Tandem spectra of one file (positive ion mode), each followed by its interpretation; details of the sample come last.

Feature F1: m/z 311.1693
73.029 : 82 C3H5O2+
80.948 : 13
82.945 : 6
89.060 : 100 C4H9O2+ (*CCOCCO)
107.070 : 2
133.086 : 50
177.112 : 10 C8H17O4+ (*CCOCCOCCOCCO)
239.149 : 3
283.174 : 8 C12H27O7+ loss of CO
Annotation?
[M+H]+ of C13H26O8, probably O=COCCOCCOCCOCCOCCOCCO. Class: Carboxylic acids and derivatives. tR 5.0 min.
Chance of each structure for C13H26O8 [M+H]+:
  O=COCCOCCOCCOCCOCCOCCO 0.71
  O=C(O)CCOCCOCCOCCOCCOCCO 0.03
  other 0.26

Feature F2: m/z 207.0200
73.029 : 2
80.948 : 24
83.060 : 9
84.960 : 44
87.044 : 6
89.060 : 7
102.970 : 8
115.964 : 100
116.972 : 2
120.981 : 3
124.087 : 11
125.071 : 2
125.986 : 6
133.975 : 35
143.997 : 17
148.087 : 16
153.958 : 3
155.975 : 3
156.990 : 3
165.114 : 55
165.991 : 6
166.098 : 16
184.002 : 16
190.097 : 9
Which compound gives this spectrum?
Unassigned. tR 5.1 min.

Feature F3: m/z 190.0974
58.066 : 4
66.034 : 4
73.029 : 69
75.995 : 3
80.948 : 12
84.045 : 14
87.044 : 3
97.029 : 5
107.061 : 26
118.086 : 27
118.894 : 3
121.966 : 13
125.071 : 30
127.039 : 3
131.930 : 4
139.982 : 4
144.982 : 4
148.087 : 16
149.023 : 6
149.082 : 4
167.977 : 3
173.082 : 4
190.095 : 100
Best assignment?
Precursor loses C2H2O to 148.087. By mass alone: 107.061 C6H7N2+, 84.045 C4H6NO+, 66.034 C4H4N+, 58.066 C3H8N+. tR 5.0 min.

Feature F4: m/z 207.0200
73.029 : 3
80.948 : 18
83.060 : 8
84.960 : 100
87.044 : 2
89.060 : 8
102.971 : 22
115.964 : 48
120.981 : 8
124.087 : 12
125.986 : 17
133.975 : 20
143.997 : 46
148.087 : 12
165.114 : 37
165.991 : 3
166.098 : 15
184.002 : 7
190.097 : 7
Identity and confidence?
Probably not a sample metabolite as such: calcium adduct ion, CaC8H9NO3+. tR 4.9 min.

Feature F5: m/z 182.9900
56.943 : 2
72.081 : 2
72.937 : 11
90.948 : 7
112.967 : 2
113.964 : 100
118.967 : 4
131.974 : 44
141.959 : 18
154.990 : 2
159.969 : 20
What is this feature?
Reads as inorganic or metal-containing ion. tR 4.8 min.

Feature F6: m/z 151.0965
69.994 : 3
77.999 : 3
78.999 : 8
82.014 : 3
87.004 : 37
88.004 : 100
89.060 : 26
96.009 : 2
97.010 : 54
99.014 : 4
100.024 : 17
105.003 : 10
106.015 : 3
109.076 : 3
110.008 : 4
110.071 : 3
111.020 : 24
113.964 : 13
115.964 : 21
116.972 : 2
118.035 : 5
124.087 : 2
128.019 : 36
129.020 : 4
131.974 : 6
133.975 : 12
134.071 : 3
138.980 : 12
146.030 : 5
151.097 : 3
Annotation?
Composition C6H15O4+; not identified further. Some main peaks are unassigned, so the spectrum may be mixed. tR 5.1 min.

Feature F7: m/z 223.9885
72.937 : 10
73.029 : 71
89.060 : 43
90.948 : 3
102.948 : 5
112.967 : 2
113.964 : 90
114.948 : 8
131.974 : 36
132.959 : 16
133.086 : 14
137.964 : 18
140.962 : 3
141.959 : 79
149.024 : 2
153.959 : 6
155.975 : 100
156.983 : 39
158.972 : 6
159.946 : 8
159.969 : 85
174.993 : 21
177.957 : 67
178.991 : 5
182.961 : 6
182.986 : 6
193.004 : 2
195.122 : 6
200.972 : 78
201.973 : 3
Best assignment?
Reads as inorganic or metal-containing ion. tR 5.1 min.

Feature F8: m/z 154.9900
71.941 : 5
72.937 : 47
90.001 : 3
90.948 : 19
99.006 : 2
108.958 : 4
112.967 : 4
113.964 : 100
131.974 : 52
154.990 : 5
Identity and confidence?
Reads as inorganic or metal-containing ion. tR 5.0 min.

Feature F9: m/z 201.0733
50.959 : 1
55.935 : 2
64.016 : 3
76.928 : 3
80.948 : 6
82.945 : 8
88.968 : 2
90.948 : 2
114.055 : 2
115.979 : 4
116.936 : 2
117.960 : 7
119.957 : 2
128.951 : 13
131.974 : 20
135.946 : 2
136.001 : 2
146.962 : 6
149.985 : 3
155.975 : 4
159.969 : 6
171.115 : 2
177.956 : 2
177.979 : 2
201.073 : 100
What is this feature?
Reads as inorganic or metal-containing ion. A better scan would help confirm this. tR 5.1 min.

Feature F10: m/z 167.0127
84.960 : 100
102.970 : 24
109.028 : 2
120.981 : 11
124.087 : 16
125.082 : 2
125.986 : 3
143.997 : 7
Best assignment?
Probably not a sample metabolite as such: calcium adduct ion, CaC5H7N2O2+. tR 4.9 min.

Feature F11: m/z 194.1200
58.066 : 17 C3H8N+
87.044 : 2 C4H7O2+
89.060 : 21
107.049 : 2 C7H7O+ loss of C4H9NO
107.070 : 1
112.967 : 2
130.017 : 2
133.086 : 4
135.044 : 53 C8H7O2+ loss of C3H9N
136.048 : 1
138.066 : 1
167.071 : 2
194.118 : 100 precursor
What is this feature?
C11H16NO2+; most likely C11H15NO2 as [M+H]+. No structure assigned. tR 4.9 min.
Chance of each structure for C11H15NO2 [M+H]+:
  Butyl 4-aminobenzoate, CCCCOC(=O)c1ccc(N)cc1 0.20
  pentyl pyridine-4-carboxylate, CCCCCOC(=O)c1ccncc1 0.04
  other 0.76

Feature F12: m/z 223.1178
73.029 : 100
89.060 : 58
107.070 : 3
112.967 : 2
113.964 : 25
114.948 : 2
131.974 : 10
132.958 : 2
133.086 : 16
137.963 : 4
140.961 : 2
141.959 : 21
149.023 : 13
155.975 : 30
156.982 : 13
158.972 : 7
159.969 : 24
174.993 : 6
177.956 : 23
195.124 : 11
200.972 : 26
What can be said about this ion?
[M+H]+ of C9H18O6, probably 2-[2-[2-(2-hydroxyethoxy)ethoxy]ethoxy]ethyl formate, O=COCCOCCOCCOCCO. Some main peaks are unassigned, so the spectrum may be mixed. tR 4.8 min.

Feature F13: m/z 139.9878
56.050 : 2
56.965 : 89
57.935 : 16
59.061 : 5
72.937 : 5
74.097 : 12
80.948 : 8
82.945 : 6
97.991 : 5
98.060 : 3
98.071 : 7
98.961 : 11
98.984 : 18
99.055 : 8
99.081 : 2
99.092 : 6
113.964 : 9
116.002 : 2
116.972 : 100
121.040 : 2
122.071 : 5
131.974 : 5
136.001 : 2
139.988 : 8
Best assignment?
Reads as inorganic or metal-containing ion. tR 4.9 min.

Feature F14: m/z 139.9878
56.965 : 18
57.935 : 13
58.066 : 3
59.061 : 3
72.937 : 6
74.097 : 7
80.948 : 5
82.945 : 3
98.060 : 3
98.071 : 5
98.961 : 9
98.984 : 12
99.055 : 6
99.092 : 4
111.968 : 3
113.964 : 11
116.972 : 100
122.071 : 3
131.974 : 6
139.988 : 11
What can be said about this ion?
Reads as inorganic or metal-containing ion. tR 5.1 min.

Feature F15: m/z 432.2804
80.948 : 5
87.044 : 5 C4H7O2+
89.060 : 100 C4H9O2+ (*CCOCCO)
90.063 : 2
131.070 : 2
133.086 : 66
177.112 : 18 C8H17O4+ (*CCOCCOCCOCCO)
221.139 : 4
415.254 : 14 C18H39O10+ loss of NH3
What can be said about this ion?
[M+NH4]+ of C18H38O10, probably Nonaethylene glycol, OCCOCCOCCOCCOCCOCCOCCOCCOCCO. Class: Organooxygen compounds. tR 5.0 min.
Chance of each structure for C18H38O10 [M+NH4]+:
  Nonaethylene glycol, OCCOCCOCCOCCOCCOCCOCCOCCOCCO 0.88
  other 0.12

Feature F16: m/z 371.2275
73.029 : 7 C3H5O2+
80.948 : 3
87.044 : 4 C4H7O2+
89.060 : 100 C4H9O2+
90.063 : 2
107.070 : 2
133.086 : 54
134.089 : 2
177.112 : 12 C8H17O4+
327.202 : 4 C14H31O8+ loss of C2H4O
371.226 : 3 precursor
Best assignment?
[M+H]+ of C16H34O9; best candidate, uncertain: Octaethylene glycol, OCCOCCOCCOCCOCCOCCOCCOCCO. tR 4.9 min.
Chance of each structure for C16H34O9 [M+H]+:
  Octaethylene glycol, OCCOCCOCCOCCOCCOCCOCCOCCO 0.66
  other 0.34

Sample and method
Mass spectrometer: Q Exactive
Run type: blank
Method: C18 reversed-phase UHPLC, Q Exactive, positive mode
Dataset: EMP 500 Metabolomics
Keywords: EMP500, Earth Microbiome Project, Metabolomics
